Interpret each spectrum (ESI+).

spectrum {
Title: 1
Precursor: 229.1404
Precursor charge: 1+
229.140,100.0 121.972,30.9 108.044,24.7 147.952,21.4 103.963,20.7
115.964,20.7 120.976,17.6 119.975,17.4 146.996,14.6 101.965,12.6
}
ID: Reads as inorganic or metal-containing ion. Retention time: 14.2 min.

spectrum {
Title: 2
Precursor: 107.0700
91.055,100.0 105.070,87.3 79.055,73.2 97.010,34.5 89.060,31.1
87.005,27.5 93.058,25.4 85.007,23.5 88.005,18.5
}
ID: Ion formula probably C4H11O3+. Some main peaks are unassigned, so the spectrum may be mixed. Retention time: 14.4 min.

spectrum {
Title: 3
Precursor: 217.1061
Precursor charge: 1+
217.105,100.0(C10H17O5+ (precursor)) 173.080,95.2(C8H13O4+ (loss of C2H4O)) 155.070,83.8(C8H11O3+ (loss of C2H6O2)) 69.070,48.5(C5H9+) 111.044,36.5(C6H7O2+)
111.117,31.4(C8H15+) 176.985,24.6 83.049,17.5(C5H7O+) 157.966,13.7 132.995,13.5
}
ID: Ion C10H17O5+, likely [M+H]+ of C10H16O5; structure open. Retention time: 14.4 min.
Structure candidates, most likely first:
Lactone G (AA-DEG), O=C1CCCCC(=O)OCCOCCO1 as [M+H]+, p=0.30
bis(2-hydroxyethyl) hexanedioate, O=C(CCCCC(=O)OCCO)OCCO as [M+H-H2O]+, p=0.10
6-[2-(2-hydroxyethoxy)ethoxy]-6-oxohexanoic acid, O=C(O)CCCCC(=O)OCCOCCO as [M+H-H2O]+, p=0.03
other, p=0.57

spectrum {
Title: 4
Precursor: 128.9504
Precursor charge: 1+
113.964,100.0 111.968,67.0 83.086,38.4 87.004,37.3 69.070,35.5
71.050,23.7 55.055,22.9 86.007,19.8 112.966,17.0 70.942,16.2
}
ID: Ion formula probably C2H3Cl2O2+. The call may need more than this one scan. Some main peaks are unassigned, so the spectrum may be mixed. Retention time: 14.4 min.

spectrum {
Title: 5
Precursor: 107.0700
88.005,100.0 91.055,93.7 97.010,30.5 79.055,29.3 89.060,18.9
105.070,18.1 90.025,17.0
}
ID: Ion C4H11O3+, likely [M+H]+ of C4H10O3; structure open. Some main peaks are unassigned, so the spectrum may be mixed. Retention time: 14.2 min.

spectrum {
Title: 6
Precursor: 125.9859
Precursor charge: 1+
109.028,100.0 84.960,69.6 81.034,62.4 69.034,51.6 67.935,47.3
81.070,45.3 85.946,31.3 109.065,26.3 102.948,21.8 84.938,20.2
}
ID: Likely calcium adduct ion: CaC3H4NO2+. This scan alone may not settle the call. Retention time: 14.4 min.

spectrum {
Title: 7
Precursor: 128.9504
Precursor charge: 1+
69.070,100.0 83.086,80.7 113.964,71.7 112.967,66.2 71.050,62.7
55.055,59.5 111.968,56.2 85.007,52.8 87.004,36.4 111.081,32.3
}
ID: Ion formula probably C2H3Cl2O2+. The call may need more than this one scan. Some main peaks are unassigned, so the spectrum may be mixed. Retention time: 14.3 min.

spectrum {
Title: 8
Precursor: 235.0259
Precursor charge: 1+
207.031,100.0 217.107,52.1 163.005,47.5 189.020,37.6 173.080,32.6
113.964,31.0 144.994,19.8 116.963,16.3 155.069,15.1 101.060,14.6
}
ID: Likely iron adduct ion: FeC7H15O5+. Retention time: 14.4 min.

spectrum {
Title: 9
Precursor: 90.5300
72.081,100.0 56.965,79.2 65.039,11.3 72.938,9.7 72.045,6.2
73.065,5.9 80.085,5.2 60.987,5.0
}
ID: Formula: undetermined. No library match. Retention time: 14.4 min.

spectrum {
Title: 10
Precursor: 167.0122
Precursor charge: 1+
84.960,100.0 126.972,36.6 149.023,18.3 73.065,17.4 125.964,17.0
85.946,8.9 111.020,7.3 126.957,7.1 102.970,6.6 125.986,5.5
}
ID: Formula: undetermined. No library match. Retention time: 14.5 min.

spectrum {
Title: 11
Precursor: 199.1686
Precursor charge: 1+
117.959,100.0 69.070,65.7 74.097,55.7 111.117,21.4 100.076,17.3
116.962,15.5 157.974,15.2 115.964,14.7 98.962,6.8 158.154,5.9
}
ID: Ion formula C12H23O2+; adduct and structure open. Some main peaks are unassigned, so the spectrum may be mixed. Retention time: 14.1 min.

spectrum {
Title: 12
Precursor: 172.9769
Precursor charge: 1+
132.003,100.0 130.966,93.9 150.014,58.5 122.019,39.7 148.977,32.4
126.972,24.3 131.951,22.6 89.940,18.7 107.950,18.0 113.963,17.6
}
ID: Reads as inorganic or metal-containing ion. Retention time: 14.3 min.

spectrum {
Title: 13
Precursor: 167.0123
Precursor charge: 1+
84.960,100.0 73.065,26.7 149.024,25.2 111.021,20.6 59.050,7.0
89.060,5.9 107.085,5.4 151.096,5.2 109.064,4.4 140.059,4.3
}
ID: Reads as inorganic or metal-containing ion. This scan alone may not settle the call. Retention time: 14.1 min.

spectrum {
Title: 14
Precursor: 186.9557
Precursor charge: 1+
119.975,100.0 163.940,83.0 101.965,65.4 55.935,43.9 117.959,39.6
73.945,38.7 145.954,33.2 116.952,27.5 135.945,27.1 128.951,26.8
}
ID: Reads as inorganic or metal-containing ion. Retention time: 14.5 min.

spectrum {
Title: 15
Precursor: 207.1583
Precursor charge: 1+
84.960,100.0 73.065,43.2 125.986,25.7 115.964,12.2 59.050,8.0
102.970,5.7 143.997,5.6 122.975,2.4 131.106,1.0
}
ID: Ion C10H23O4+, likely [M+H]+ of C10H22O4; structure open. Some main peaks are unassigned, so the spectrum may be mixed. Retention time: 14.3 min.

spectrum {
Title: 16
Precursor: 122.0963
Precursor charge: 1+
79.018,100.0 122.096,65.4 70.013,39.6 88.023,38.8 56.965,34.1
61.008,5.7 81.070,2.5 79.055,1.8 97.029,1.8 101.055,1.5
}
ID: Ion formula probably C8H12N+. The call may need more than this one scan. Some main peaks are unassigned, so the spectrum may be mixed. Retention time: 14.3 min.

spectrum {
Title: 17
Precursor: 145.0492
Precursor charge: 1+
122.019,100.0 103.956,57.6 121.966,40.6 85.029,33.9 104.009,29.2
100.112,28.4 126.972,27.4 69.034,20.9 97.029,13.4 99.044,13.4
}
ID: Ion formula C6H9O4+; adduct and structure open. Some main peaks are unassigned, so the spectrum may be mixed. Retention time: 14.4 min.

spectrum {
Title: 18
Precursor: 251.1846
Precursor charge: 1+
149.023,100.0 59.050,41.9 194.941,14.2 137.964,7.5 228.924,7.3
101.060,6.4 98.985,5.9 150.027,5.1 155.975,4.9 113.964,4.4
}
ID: Ion formula probably C12H27O5+. The call may need more than this one scan. Some main peaks are unassigned, so the spectrum may be mixed. Retention time: 14.3 min.

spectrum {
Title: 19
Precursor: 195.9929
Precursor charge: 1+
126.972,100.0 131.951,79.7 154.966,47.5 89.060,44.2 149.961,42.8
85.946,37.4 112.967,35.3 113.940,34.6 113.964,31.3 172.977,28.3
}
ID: Reads as inorganic or metal-containing ion. Retention time: 14.2 min.

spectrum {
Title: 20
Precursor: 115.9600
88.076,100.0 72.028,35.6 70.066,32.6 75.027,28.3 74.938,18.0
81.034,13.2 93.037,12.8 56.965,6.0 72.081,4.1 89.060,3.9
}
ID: Formula: undetermined. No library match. Retention time: 14.2 min.

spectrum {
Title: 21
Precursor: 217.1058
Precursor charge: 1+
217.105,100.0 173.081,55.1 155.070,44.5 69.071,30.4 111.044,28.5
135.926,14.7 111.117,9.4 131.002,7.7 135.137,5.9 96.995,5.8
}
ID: Tentative formulas, best first: C10H17O5+ 0.80. If right, neutral C10H16O5, [M+H]+. Assuming C10H17O5+: fragment formulas: 173.081 C8H13O4+, 155.070 C8H11O3+, 111.117 C8H15+, 111.044 C6H7O2+, 69.071 C5H9+. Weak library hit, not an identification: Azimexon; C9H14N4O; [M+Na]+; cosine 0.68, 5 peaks. Retention time: 14.2 min.

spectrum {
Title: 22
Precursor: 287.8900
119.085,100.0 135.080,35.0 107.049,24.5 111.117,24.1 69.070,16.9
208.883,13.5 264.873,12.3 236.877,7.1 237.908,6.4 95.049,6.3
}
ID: Small ions: 69.070 C5H9+. Formula: undetermined. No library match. Retention time: 14.4 min.

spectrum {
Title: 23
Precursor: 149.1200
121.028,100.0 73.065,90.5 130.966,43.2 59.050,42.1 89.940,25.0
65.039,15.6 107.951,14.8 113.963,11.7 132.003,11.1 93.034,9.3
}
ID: Formula: undetermined. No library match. Retention time: 14.4 min.

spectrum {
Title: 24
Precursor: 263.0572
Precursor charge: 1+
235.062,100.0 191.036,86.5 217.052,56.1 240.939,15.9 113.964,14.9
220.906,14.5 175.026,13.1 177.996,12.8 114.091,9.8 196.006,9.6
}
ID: Likely iron adduct ion: FeC9H19O5+. Retention time: 14.4 min.

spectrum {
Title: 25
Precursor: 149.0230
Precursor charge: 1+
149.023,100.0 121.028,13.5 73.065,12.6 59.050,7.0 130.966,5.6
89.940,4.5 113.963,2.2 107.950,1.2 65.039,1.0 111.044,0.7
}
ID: Ion formula C8H5O3+; adduct and structure open. This scan alone may not settle the call. Retention time: 14.4 min.

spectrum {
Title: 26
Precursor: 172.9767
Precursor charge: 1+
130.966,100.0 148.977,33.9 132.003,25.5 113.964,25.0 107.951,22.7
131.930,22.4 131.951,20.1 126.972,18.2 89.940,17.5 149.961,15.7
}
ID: Reads as inorganic or metal-containing ion. Retention time: 14.4 min.

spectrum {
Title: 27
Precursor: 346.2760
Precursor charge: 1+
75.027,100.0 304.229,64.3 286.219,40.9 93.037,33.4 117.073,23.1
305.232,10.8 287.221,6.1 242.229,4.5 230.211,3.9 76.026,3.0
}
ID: Losses from the precursor: C3H6 to 304.229. Tentative formulas, best first: C19H40NO2S+ 0.22. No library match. Retention time: 14.1 min.

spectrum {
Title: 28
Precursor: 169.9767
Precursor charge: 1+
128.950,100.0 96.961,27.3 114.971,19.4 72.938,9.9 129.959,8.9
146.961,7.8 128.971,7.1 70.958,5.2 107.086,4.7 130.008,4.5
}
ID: Likely iron adduct ion: FeC4H6N2O2+. Retention time: 14.4 min.

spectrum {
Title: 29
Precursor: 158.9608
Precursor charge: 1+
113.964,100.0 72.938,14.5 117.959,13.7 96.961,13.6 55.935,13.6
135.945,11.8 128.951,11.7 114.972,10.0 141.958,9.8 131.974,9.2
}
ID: Reads as inorganic or metal-containing ion. Retention time: 14.4 min.

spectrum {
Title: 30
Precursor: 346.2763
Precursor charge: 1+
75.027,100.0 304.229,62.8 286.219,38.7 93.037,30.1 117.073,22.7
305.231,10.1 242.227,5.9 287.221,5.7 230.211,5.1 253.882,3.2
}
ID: Losses from the precursor: C3H6 to 304.229. Tentative formulas, best first: C19H40NO2S+ 0.21. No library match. Retention time: 14.3 min.

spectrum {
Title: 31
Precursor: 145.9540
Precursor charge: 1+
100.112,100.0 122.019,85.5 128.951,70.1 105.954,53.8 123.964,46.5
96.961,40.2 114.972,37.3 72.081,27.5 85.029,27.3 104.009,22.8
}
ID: Likely chromium adduct ion: CrCH4NO4+. Retention time: 14.3 min.

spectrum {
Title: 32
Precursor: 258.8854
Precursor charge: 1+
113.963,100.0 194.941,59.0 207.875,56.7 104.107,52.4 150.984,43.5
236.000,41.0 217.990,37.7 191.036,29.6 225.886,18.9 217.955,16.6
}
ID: Reads as inorganic or metal-containing ion. Retention time: 14.3 min.

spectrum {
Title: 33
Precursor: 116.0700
88.076,100.0(C4H10NO+ (loss of CO)) 116.071,35.2(C5H10NO2+ (precursor)) 70.066,24.8(C4H8N+ (loss of CH2O2)) 74.938,11.2 56.965,9.6
75.026,8.0 59.050,6.5(C3H7O+ (loss of C2H3NO)) 89.060,5.7(C4H9O2+ (loss of HCN)) 72.081,5.4(C4H10N+ (loss of CO2)) 57.935,4.2
}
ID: Ion C5H10NO2+, likely [M+H]+ of C5H9NO2; structure open. Retention time: 14.4 min.

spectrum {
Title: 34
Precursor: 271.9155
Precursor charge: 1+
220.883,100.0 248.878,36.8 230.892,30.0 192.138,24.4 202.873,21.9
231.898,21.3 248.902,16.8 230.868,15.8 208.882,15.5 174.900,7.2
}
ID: Reads as inorganic or metal-containing ion. Retention time: 14.3 min.

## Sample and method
Organisms in the study include: Bacteria, Fungi
Acquired on: Q Exactive Plus
Preparation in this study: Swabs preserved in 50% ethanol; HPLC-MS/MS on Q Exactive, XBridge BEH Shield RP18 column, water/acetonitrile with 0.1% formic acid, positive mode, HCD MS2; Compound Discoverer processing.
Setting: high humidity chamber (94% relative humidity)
Material: building material coupon swab
Title: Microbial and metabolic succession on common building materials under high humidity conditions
